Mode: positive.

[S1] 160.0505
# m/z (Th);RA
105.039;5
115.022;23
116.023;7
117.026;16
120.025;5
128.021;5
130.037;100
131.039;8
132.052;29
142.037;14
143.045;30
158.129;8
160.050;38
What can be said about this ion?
Unknown. Retention 7.0 min.

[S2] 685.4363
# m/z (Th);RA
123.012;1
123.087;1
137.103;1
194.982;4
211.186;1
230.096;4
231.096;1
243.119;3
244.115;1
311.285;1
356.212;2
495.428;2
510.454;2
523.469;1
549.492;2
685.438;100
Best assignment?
Ion formula C42H63NaO4P+; adduct and structure open. This ion alone may not settle the call. Retention 7.0 min.

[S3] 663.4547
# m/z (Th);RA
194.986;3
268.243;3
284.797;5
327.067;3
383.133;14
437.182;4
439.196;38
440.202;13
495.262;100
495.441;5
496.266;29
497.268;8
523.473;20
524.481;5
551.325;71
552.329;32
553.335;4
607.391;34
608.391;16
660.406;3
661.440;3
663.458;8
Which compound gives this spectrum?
Ion formula C42H64O4P+; adduct and structure open. A better scan would help confirm this. Retention 7.0 min.

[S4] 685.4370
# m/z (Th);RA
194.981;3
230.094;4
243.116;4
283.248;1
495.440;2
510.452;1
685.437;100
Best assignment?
Ion formula C42H63NaO4P+; adduct and structure open. This ion alone may not settle the call. Retention 7.0 min.

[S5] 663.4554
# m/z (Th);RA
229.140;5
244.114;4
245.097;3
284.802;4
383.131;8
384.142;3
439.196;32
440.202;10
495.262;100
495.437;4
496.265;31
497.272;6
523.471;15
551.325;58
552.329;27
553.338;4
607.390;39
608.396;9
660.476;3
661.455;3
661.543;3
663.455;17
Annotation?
Ion formula C42H64O4P+; adduct and structure open. A better scan would help confirm this. Retention 7.0 min.

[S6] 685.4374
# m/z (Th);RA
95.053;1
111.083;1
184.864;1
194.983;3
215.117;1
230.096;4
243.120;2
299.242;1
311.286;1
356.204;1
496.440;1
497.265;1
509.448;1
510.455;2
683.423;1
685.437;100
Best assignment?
Tentative composition C37H67O7P2+. A better scan would help confirm this. Retention 7.1 min.

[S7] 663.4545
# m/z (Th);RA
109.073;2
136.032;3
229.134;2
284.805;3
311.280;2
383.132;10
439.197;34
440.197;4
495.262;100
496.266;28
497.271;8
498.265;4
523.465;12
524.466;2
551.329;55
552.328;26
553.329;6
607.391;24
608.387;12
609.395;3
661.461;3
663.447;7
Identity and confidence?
Ion formula C42H64O4P+; adduct and structure open. A better scan would help confirm this. Retention 7.1 min.

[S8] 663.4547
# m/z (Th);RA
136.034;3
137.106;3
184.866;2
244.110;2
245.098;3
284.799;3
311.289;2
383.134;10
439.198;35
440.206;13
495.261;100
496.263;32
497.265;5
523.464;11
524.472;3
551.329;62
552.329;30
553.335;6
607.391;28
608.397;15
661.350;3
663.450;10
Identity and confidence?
Ion formula C42H64O4P+; adduct and structure open. A better scan would help confirm this. Retention 7.1 min.

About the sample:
Species: Staphylococcus sp.
MS platform: impact HD
Material: culture extract of skin isolate
Extract: SPE HLB, 100% MeOH elution
Setting: human skin isolate
Medium: TSB
Title: Human Skin Microbiome Isolates
Keywords: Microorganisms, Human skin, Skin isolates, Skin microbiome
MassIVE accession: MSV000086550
